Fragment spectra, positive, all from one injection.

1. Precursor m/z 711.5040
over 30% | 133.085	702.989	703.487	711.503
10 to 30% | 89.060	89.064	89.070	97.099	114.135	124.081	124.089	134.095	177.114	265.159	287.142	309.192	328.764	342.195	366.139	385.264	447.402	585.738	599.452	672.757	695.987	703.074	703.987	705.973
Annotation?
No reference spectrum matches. No formula scored well. By mass alone: 89.070 C3H9N2O+, 89.060 C4H9O2+. Elutes at 466 s.

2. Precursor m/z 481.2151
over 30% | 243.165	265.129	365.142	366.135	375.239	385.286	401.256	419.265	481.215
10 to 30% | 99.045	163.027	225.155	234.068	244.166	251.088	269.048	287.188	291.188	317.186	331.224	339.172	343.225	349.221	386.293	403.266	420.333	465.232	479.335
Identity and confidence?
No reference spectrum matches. No formula scored well. Neutral losses: SO3 to 401.256. By mass alone: 99.045 C5H7O2+. Elutes at 381 s.

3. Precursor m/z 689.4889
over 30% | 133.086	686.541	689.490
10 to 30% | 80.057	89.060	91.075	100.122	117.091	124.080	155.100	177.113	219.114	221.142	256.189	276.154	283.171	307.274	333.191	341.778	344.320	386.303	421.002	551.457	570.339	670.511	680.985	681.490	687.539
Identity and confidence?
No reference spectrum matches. No formula scored well. By mass alone: 91.075 C4H11O2+, 89.060 C4H9O2+. Commonly read as 89.060 (polyethylene glycol unit), though other structures fit. Elutes at 467 s.

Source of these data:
Species: Homo sapiens
MS platform: maXis
Study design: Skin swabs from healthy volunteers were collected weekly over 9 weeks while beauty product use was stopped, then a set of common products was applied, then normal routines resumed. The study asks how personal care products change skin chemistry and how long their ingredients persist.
Sample metadata: method: C18 positive ESI, maXis Q-TOF; time: week 9; material: skin swab, Armpit; clinical group: healthy; treatment: personal products resumed
Dataset: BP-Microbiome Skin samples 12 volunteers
